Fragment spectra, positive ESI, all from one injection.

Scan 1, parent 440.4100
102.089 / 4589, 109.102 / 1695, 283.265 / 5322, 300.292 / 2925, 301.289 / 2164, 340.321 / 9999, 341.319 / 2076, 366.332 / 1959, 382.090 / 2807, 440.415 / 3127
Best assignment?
Best ion formula, uncertain: C27H54NO3+. Much of the strong signal is not assigned to this ion. Retention 467 s.

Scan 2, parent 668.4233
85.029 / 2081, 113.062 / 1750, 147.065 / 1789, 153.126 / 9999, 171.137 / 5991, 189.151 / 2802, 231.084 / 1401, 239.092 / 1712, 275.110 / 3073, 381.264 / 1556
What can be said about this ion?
Best ion formula, uncertain: C32H62NO13+. This scan alone may not settle the call. Retention 411 s.

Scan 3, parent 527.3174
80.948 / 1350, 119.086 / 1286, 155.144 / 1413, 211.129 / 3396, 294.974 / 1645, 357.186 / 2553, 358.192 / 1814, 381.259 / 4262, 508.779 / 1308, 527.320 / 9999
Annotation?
[M+Na]+ of C26H48O9; a weak lead is Rha-C10-C10, CCCCCCCC(CC(=O)O)OC(=O)CC(CCCCCCC)OC1OC(C)C(O)C(O)C1O or something close to it. Retention 440 s.

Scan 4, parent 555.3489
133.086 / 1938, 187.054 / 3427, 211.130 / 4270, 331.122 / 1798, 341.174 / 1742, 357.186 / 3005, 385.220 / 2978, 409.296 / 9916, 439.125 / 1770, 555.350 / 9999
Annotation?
Best ion formula, uncertain: C28H52NaO9+. This scan alone may not settle the call. Retention 485 s.

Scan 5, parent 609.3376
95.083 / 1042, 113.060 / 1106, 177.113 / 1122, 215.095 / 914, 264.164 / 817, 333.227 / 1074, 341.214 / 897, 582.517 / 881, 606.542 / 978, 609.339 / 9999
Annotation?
Best ion formula, uncertain: C34H50NaO8+. Another ion of the same compound would help confirm this. Retention 469 s.

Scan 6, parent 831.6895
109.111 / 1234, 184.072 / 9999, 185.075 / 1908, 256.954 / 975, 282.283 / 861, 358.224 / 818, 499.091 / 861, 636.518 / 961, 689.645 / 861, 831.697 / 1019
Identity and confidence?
Best ion formula, uncertain: C47H96N2O7P+. This scan alone may not settle the call. Retention 475 s.
Fragment ions: 184.072 = C5H15NO4P+; 831.697 = precursor

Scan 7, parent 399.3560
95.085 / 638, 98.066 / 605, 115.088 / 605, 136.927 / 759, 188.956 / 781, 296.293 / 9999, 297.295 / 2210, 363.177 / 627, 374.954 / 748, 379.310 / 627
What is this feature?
Best ion formula, uncertain: C23H47N2O3+. Retention 402 s.
Ranked candidates for C23H46N2O3 [M+H]+: pendecamaine, CCCCCCCCCCCCCCCC(=O)NCCC[N+](C)(C)CC(=O)[O-] (0.49); none of these (0.51)
Fragment ions: 95.085 = C7H11+; 115.088 = C5H11N2O+; 296.293 = C19H38NO+ (loss of C4H9NO2)

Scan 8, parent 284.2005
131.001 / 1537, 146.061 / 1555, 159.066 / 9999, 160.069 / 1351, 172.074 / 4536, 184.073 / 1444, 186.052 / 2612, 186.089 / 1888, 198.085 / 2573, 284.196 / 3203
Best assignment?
Likely formula C19H25NO ([M+H]+, ion C19H26NO+). Much of the strong signal is not assigned to this ion. Retention 372 s.

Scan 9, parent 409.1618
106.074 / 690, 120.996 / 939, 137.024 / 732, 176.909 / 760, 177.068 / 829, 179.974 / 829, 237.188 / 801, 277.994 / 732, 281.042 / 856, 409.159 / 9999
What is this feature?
Best ion formula, uncertain: C22H26NaO6+. This scan alone may not settle the call. Retention 335 s.

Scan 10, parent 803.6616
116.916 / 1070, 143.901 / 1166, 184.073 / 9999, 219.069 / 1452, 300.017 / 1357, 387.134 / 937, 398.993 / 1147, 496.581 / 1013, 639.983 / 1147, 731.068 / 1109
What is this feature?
Best ion formula, uncertain: C45H92N2O7P+. Retention 424 s.
Fragment ions: 184.073 = C5H15NO4P+

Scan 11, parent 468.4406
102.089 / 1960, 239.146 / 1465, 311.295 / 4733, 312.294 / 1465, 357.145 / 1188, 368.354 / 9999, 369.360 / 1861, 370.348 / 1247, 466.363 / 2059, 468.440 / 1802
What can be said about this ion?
Best ion formula, uncertain: C29H58NO3+. Retention 510 s.
Fragment ions: 311.295 = C20H39O2+ (loss of C9H19NO); 368.354 = C23H46NO2+ (loss of C6H12O); 370.348 = C26H44N+ (loss of C3H14O3); 468.440 = precursor

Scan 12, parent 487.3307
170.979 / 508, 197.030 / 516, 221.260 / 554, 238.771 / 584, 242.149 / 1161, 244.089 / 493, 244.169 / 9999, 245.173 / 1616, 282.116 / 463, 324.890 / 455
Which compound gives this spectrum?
Ion formula C32H43N2O2+; adduct and structure open. This scan alone may not settle the call. Retention 323 s.
Fragment ions: 244.169 = C16H22NO+

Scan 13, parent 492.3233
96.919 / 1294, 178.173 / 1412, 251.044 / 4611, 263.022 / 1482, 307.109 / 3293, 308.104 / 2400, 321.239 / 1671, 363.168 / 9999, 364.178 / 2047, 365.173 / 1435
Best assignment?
Best ion formula, uncertain: C28H47NO4P+. Another ion of the same compound would help confirm this. Much of the strong signal is not assigned to this ion. Retention 492 s.

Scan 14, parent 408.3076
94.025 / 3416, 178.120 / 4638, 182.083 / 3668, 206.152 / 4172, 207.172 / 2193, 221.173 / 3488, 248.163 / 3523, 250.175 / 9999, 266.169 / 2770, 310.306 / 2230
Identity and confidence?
No formula scored well. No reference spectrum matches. Retention 536 s.

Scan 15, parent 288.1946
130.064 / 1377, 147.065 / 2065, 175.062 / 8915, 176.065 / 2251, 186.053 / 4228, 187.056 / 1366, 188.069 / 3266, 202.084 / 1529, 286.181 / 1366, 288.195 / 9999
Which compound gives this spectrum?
Best ion formula, uncertain: C18H26NO2+. Retention 484 s.

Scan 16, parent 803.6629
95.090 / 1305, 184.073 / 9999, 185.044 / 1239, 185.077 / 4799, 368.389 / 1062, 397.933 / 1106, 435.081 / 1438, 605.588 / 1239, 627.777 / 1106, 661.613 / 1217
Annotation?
Best ion formula, uncertain: C45H92N2O7P+. Retention 463 s.
Fragment ions: 184.073 = C5H15NO4P+; 368.389 = C24H50NO+

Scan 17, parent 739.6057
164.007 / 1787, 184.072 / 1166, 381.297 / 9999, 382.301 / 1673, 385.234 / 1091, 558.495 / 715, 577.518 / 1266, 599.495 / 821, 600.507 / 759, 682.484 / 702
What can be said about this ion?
Ion formula C42H84NaO8+; adduct and structure open. This scan alone may not settle the call. Retention 551 s.
Fragment ions: 577.518 = C35H70NaO4+ (loss of C7H14O4)

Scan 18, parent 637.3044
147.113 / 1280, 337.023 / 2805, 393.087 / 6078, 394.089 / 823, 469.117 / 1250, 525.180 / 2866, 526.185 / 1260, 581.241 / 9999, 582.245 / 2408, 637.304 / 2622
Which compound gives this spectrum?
Best ion formula, uncertain: C33H51O8P2+. Retention 519 s.
Ranked candidates for C33H50O8P2 [M+H]+: CC(C)(C)c1ccc(OP2(=O)OCC3(CO2)COP(=O)(Oc2ccc(C(C)(C)C)cc2C(C)(C)C)OC3)c(C(C)(C)C)c1 (0.47); none of these (0.53)
Fragment ions: 393.087 = C15H23O8P2+; 469.117 = C21H27O8P2+ (loss of C12H24); 525.180 = C25H35O8P2+ (loss of C8H16); 581.241 = C29H43O8P2+ (loss of C4H8); 637.304 = precursor

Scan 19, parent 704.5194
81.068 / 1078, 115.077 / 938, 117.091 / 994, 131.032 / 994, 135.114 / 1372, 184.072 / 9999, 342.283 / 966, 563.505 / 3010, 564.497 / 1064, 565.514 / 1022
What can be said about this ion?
Best ion formula, uncertain: C38H75NO8P+. Class: Glycerophospholipids. Retention 569 s.
Fragment ions: 117.091 = C6H13O2+; 184.072 = C5H15NO4P+; 563.505 = C36H67O4+ (loss of C2H8NO4P); 564.497 = C35H66NO4+ (loss of C3H9O4P)

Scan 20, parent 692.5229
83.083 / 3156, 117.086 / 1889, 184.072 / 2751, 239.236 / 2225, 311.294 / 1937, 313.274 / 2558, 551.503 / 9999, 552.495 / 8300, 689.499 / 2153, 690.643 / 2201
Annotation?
Best ion formula, uncertain: C37H75NO8P+. Class: Glycerophospholipids. Retention 552 s.
Fragment ions: 184.072 = C5H15NO4P+; 239.236 = C16H31O+; 311.294 = C20H39O2+; 313.274 = C19H37O3+; 551.503 = C35H67O4+ (loss of C2H8NO4P); 552.495 = C34H66NO4+ (loss of C3H9O4P)

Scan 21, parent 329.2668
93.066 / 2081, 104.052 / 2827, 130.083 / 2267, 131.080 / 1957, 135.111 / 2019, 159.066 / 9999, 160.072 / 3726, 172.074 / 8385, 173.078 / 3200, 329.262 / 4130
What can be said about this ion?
Candidate ion formulas, none certain: C19H37O4+ 0.12. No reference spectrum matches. Retention 469 s.

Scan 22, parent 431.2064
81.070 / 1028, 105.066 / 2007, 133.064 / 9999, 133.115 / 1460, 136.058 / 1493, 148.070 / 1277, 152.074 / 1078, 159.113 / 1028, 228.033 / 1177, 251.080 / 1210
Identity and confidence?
Best ion formula, uncertain: C24H31O7+. This scan alone may not settle the call. Retention 346 s.

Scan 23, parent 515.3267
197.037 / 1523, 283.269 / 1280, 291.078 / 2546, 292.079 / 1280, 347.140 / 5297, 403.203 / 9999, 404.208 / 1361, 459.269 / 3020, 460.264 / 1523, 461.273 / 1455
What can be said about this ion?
Best ion formula, uncertain: C31H48O4P+. This scan alone may not settle the call. Retention 572 s.
Fragment ions: 197.037 = C9H10O3P+; 291.078 = C15H16O4P+; 347.140 = C19H24O4P+ (loss of C12H24); 403.203 = C23H32O4P+ (loss of C8H16); 459.269 = C27H40O4P+ (loss of C4H8)

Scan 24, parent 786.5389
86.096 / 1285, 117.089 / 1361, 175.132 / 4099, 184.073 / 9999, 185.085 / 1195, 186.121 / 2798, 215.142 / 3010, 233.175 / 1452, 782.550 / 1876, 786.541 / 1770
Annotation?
Fragments with one fitting formula: 86.096 C5H12N+. No formula scored well. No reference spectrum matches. Retention 593 s.

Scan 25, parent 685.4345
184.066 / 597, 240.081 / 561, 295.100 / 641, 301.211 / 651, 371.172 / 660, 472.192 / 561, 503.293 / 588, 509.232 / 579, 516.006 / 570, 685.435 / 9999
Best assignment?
Best ion formula, uncertain: C42H63NaO4P+. Another ion of the same compound would help confirm this. Retention 535 s.

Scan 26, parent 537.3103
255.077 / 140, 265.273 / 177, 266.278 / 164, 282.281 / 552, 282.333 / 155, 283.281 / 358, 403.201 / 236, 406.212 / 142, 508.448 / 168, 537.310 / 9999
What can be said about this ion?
Best ion formula, uncertain: C31H47NaO4P+. Another ion of the same compound would help confirm this. Retention 573 s.

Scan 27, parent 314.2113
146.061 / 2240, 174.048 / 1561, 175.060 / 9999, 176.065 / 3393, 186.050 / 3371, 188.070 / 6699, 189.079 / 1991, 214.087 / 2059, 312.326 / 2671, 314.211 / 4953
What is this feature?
Likely formula C20H27NO2 ([M+H]+, ion C20H28NO2+). Much of the strong signal is not assigned to this ion. Retention 587 s.

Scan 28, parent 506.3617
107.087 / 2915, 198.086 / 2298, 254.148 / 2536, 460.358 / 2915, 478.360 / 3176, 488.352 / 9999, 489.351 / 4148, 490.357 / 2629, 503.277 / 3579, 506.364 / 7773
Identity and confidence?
Neutral losses: H2O to 488.352, CH2O2 to 460.358. Fragments with one fitting formula: 107.087 C8H11+. No formula scored well. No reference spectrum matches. Retention 600 s.

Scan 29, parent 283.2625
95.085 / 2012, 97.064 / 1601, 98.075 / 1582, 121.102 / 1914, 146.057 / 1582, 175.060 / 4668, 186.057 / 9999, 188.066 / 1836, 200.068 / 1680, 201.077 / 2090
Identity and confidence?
Best ion formula, uncertain: C18H35O2+. Much of the strong signal is not assigned to this ion. Retention 541 s.

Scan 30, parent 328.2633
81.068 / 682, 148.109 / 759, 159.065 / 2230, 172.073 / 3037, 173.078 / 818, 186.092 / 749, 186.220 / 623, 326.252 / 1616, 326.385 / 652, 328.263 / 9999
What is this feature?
Likely formula C22H33NO ([M+H]+, ion C22H34NO+). Retention 470 s.

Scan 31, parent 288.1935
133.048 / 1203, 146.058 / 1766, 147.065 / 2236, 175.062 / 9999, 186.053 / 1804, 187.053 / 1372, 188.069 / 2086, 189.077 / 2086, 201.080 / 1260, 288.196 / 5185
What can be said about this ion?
Ion formula C18H26NO2+; adduct and structure open. This scan alone may not settle the call. Retention 420 s.

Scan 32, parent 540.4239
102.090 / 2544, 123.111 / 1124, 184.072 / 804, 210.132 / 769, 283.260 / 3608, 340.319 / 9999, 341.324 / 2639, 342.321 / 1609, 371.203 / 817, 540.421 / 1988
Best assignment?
Best ion formula, uncertain: C31H58NO6+. This scan alone may not settle the call. Retention 470 s.

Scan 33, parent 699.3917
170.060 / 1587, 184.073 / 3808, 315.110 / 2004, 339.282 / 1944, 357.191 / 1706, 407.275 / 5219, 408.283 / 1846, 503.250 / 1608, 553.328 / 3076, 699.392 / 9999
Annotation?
Candidate ion formulas, none certain: C41H52FN4O5+ 0.37. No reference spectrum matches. Retention 436 s.

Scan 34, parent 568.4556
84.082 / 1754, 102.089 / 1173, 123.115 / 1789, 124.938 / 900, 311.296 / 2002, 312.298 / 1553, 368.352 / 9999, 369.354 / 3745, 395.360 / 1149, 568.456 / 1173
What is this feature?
Best ion formula, uncertain: C33H62NO6+. This scan alone may not settle the call. Retention 511 s.
Fragment ions: 311.296 = C20H39O2+; 368.352 = C23H46NO2+; 568.456 = precursor

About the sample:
Species named by the depositors: Homo sapiens
MS platform: maXis
Preparation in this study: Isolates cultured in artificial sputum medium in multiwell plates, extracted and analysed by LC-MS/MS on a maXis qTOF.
Medium: artificial sputum medium
Material: culture
Title: CF Strains ASM Media
